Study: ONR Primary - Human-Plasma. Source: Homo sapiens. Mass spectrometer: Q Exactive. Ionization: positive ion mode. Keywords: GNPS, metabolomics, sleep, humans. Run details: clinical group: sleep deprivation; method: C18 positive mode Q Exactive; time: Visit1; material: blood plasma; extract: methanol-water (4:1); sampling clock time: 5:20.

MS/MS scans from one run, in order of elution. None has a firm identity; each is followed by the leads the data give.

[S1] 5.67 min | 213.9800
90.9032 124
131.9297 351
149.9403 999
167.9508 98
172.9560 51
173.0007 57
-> Likely inorganic or metal-containing ion.

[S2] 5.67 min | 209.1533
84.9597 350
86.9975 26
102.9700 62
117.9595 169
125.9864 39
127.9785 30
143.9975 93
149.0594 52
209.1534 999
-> Best ion formula, uncertain: C13H21O2+. A better scan would help confirm this.

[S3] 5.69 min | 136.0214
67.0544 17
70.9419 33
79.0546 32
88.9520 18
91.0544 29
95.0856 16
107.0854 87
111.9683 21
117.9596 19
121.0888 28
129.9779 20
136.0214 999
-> Likely inorganic or metal-containing ion. A better scan would help confirm this.

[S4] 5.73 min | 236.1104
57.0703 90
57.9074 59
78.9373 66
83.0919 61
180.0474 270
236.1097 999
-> Ion C13H18NOS+, likely [M+H]+ of C13H17NOS; structure open.
Peaks: m/z 57.0703 C4H9+ | m/z 180.0474 C9H10NOS+ (C4H8 lost) | m/z 236.1097 C13H18NOS+ (precursor)
Chance of each structure for C13H17NOS [M+H]+: S-phenyl 1-tert-butylaziridine-2-carbothioate, CC(C)(C)N1CC1C(=O)Sc1ccccc1: 0.12 | not listed: 0.88

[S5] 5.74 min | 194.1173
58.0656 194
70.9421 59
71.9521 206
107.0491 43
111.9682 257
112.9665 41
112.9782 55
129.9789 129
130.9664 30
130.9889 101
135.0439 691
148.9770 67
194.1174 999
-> Tentatively (4-carboxyphenyl)methyl-trimethylazanium, C[N+](C)(C)Cc1ccc(C(=O)O)cc1 (C11H16NO2, [M]+).
Peaks: m/z 58.0656 C3H8N+ | m/z 107.0491 C7H7O+ (C4H9NO lost) | m/z 135.0439 C8H7O2+ (C3H9N lost) | m/z 194.1174 C11H16NO2+ (precursor)
Chance of each structure for C11H16NO2 [M]+: (4-carboxyphenyl)methyl-trimethylazanium, C[N+](C)(C)Cc1ccc(C(=O)O)cc1: 0.53 | not listed: 0.47

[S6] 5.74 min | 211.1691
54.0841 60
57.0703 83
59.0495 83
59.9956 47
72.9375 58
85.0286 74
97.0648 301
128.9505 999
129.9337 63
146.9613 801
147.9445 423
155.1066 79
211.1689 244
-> Composition C13H23O2+; not identified further. A better scan would help confirm this. Much of the strong signal is not assigned to this ion.

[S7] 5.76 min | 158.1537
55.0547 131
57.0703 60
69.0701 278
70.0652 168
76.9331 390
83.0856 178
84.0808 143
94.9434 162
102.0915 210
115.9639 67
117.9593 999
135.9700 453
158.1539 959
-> Ion C9H20NO+, likely [M+H]+ of C9H19NO; structure open.

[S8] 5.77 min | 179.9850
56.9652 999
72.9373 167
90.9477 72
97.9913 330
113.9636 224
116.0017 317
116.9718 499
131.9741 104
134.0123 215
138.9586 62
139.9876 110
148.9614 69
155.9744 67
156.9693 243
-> Likely inorganic or metal-containing ion.

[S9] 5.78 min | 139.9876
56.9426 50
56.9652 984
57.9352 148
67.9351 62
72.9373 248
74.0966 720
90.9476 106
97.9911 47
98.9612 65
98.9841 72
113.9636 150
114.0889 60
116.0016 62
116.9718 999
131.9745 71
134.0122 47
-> Likely inorganic or metal-containing ion.

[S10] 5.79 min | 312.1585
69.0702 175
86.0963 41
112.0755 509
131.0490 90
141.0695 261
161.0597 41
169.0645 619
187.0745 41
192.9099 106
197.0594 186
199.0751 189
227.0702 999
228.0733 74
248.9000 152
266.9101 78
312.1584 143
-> [M+H]+ of C19H21NO3, probably Piperettine, O=C(C=CC=CC=Cc1ccc2c(c1)OCO2)N1CCCCC1.
Peaks: m/z 69.0702 C5H9+ | m/z 86.0963 C5H12N+ (piece *N1CCCCC1) | m/z 112.0755 C6H10NO+ (piece *C(=O)N1CCCCC1) | m/z 131.0490 C9H7O+ | m/z 141.0695 C11H9+ | m/z 161.0597 C10H9O2+ | m/z 169.0645 C12H9O+ | m/z 187.0745 C12H11O2+ | m/z 197.0594 C13H9O2+ | m/z 199.0751 C13H11O2+ (piece *C=CC=CC=Cc1ccc2c(c1)OCO2) | m/z 227.0702 C14H11O3+ (piece *C(=O)C=CC=CC=Cc1ccc2c(c1)OCO2) | m/z 312.1584 C19H22NO3+ (precursor)
Chance of each structure for C19H21NO3 [M+H]+: Piperettine, O=C(C=CC=CC=Cc1ccc2c(c1)OCO2)N1CCCCC1: 0.71 | not listed: 0.29

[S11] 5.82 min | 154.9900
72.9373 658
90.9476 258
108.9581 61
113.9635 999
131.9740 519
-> Likely inorganic or metal-containing ion.

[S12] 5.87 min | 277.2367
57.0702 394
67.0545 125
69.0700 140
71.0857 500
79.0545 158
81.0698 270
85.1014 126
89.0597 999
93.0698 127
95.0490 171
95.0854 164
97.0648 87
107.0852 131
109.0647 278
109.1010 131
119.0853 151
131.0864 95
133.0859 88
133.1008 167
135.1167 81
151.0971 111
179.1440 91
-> Tentatively 2-[2-(2-nonoxyethoxy)ethoxy]ethanol, CCCCCCCCCOCCOCCOCCO (C15H32O4, [M+H]+).
Peaks: m/z 57.0702 C4H9+ | m/z 67.0545 C5H7+ | m/z 69.0700 C5H9+ | m/z 71.0857 C5H11+ | m/z 79.0545 C6H7+ | m/z 81.0698 C6H9+ | m/z 85.1014 C6H13+ | m/z 93.0698 C7H9+ | m/z 95.0490 C6H7O+ | m/z 95.0854 C7H11+ | m/z 97.0648 C6H9O+ | m/z 107.0852 C8H11+ | m/z 109.0647 C7H9O+ | m/z 109.1010 C8H13+ | m/z 119.0853 C9H11+ | m/z 133.1008 C10H13+ | m/z 135.1167 C10H15+ | m/z 151.0971 C6H15O4+
Chance of each structure for C15H32O4 [M+H]+: 2-[2-(2-nonoxyethoxy)ethoxy]ethanol, CCCCCCCCCOCCOCCOCCO: 0.63 | not listed: 0.37

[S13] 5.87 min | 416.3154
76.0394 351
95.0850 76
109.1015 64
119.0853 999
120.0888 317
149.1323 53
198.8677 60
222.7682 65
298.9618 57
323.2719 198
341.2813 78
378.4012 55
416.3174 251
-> [M+H-H2O]+ of C26H43NO4, probably Glycolithocholic acid, CC(CCC(=O)NCC(=O)O)C1CCC2C3CCC4CC(O)CCC4(C)C3CCC12C.
Peaks: m/z 76.0394 C2H6NO2+ | m/z 95.0850 C7H11+ | m/z 109.1015 C8H13+ | m/z 119.0853 C9H11+ | m/z 149.1323 C11H17+ | m/z 323.2719 C24H35+ (C2H7NO3 lost) | m/z 416.3174 C26H42NO3+ (precursor)
Chance of each structure for C26H43NO4 [M+H-H2O]+: Glycolithocholic acid, CC(CCC(=O)NCC(=O)O)C1CCC2C3CCC4CC(O)CCC4(C)C3CCC12C: 0.82 | not listed: 0.18

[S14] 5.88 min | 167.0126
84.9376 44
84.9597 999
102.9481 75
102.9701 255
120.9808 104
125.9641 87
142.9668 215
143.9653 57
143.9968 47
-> Likely inorganic or metal-containing ion.

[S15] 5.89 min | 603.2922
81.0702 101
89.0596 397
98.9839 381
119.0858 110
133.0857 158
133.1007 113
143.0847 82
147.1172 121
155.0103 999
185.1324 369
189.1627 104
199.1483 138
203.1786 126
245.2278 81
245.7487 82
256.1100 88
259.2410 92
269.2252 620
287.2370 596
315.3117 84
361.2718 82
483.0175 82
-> Best ion formula, uncertain: C29H48O11P+.
Peaks: m/z 81.0702 C6H9+ | m/z 89.0596 C4H9O2+ | m/z 98.9839 H4O4P+ | m/z 119.0858 C9H11+ | m/z 133.0857 C6H13O3+ | m/z 133.1007 C10H13+ | m/z 143.0847 C11H11+ | m/z 147.1172 C11H15+ | m/z 155.0103 C3H8O5P+ | m/z 185.1324 C14H17+ | m/z 189.1627 C14H21+ | m/z 199.1483 C15H19+ | m/z 203.1786 C15H23+ | m/z 259.2410 C19H31+ | m/z 269.2252 C20H29+ | m/z 287.2370 C20H31O+ | m/z 361.2718 C23H37O3+
